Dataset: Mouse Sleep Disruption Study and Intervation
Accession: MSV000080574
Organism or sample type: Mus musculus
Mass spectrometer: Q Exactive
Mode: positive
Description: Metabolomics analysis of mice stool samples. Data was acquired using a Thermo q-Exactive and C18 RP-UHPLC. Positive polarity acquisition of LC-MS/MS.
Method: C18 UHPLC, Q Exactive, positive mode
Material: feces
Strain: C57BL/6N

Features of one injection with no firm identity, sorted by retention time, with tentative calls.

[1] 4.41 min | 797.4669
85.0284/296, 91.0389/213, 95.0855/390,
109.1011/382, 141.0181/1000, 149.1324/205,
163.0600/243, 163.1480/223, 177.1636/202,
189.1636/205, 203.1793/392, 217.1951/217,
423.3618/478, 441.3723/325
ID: Tentatively Soyasaponin III, CC1(C)CC(O)C2(C)CCC3(C)C(=CCC4C5(C)CCC(OC6OC(C(=O)O)C(O)C(O)C6OC6OC(CO)C(O)C(O)C6O)C(C)(CO)C5CCC43C)C2C1 or a related isomer (C42H68O14, [M+H]+).
Ranked candidates for C42H68O14 [M+H]+: Soyasaponin III, CC1(C)CC(O)C2(C)CCC3(C)C(=CCC4C5(C)CCC(OC6OC(C(=O)O)C(O)C(O)C6OC6OC(CO)C(O)C(O)C6O)C(C)(CO)C5CCC43C)C2C1 0.29; something else 0.71
Peaks: 85.0284 C4H5O2+; 91.0389 C3H7O3+; 95.0855 C7H11+; 109.1011 C8H13+; 141.0181 C6H5O4+; 149.1324 C11H17+; 163.0600 C6H11O5+; 163.1480 C12H19+; 177.1636 C13H21+; 189.1636 C14H21+; 203.1793 C15H23+; 217.1951 C16H25+; 423.3618 C30H47O+; 441.3723 C30H49O2+

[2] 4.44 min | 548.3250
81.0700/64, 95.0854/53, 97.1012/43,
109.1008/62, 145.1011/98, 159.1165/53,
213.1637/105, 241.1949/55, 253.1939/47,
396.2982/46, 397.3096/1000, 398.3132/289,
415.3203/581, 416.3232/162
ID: Likely formula C27H46O8S ([M+NH4]+, ion C27H50NO8S+).

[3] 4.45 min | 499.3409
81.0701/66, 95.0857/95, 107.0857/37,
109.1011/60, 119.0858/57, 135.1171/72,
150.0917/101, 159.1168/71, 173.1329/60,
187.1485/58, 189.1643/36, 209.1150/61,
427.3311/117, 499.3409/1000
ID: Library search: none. Formula: undetermined. Small ions: 173.1329 C13H17+, 159.1168 C12H15+, 135.1171 C10H15+, 119.0858 C9H11+, 109.1011 C8H13+, 107.0857 C8H11+, 95.0857 C7H11+, 81.0701 C6H9+.

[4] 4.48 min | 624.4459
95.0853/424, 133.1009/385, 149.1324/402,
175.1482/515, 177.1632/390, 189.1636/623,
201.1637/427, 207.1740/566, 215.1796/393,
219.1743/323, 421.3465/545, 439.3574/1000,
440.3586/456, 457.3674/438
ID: Likely formula C35H58O8 ([M+NH4]+, ion C35H62NO8+). Class: Prenol lipids.
Ranked candidates for C35H58O8 [M+NH4]+: CC1(C)CC2C3=CCC4C5(C)CCC(O)C(C)(CO)C5CCC4(C)C3(C)CCC2(C)C(OC2OCC(O)C(O)C2O)C1O 0.13; CC1(C)CC2C3=CCC4C5(C)CCC(O)C(C)(CO)C5CCC4(C)C3(C)CCC2(C)C(O)C1OC1OCC(O)C(O)C1O 0.05; something else 0.82
Peaks: 95.0853 C7H11+; 133.1009 C10H13+; 149.1324 C11H17+; 175.1482 C13H19+; 177.1632 C13H21+; 189.1636 C14H21+; 201.1637 C15H21+; 207.1740 C14H23O+; 215.1796 C16H23+; 219.1743 C15H23O+; 457.3674 C30H49O3+

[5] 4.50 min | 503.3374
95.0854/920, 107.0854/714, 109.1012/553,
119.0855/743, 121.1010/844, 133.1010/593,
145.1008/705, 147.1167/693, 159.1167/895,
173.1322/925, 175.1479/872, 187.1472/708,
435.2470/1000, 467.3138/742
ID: The ion is C30H47O6+. Class: Prenol lipids.
Peaks: 95.0854 C7H11+; 107.0854 C8H11+; 109.1012 C8H13+; 119.0855 C9H11+; 121.1010 C9H13+; 133.1010 C10H13+; 145.1008 C11H13+; 147.1167 C11H15+; 159.1167 C12H15+; 173.1322 C13H17+; 175.1479 C13H19+; 187.1472 C14H19+; 467.3138 C30H43O4+ (2 H2O lost)

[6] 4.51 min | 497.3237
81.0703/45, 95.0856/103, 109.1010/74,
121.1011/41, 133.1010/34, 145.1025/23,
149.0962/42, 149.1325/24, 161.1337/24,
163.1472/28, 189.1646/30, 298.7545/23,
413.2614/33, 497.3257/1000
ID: Likely formula C29H46O5 ([M+Na]+, ion C29H46NaO5+). This scan alone may not settle the call.
Peaks: 81.0703 C6H9+; 95.0856 C7H11+; 109.1010 C8H13+; 121.1011 C9H13+; 133.1010 C10H13+; 149.0962 C10H13O+; 149.1325 C11H17+; 163.1472 C12H19+; 189.1646 C14H21+; 497.3257 precursor

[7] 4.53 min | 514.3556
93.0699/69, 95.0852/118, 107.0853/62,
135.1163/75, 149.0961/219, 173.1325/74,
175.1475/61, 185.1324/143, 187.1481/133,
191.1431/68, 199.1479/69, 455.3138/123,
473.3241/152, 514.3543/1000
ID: Best ion formula, uncertain: C28H52NO5S+. This scan alone may not settle the call.
Peaks: 93.0699 C7H9+; 95.0852 C7H11+; 107.0853 C8H11+; 135.1163 C10H15+; 149.0961 C10H13O+; 173.1325 C13H17+; 175.1475 C13H19+; 185.1324 C14H17+; 187.1481 C14H19+; 191.1431 C13H19O+; 199.1479 C15H19+; 514.3543 precursor

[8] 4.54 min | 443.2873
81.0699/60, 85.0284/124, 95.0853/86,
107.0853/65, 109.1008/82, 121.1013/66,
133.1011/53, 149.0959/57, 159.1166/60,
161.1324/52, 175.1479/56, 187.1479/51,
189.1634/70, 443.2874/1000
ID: Likely formula C24H40N2O4 ([M+Na]+, ion C24H40N2NaO4+). Another ion of the same compound would help confirm this.
Peaks: 81.0699 C6H9+; 85.0284 C4H5O2+; 95.0853 C7H11+; 107.0853 C8H11+; 109.1008 C8H13+; 121.1013 C9H13+; 133.1011 C10H13+; 149.0959 C10H13O+; 159.1166 C12H15+; 161.1324 C12H17+; 175.1479 C13H19+; 187.1479 C14H19+; 189.1634 C14H21+; 443.2874 precursor
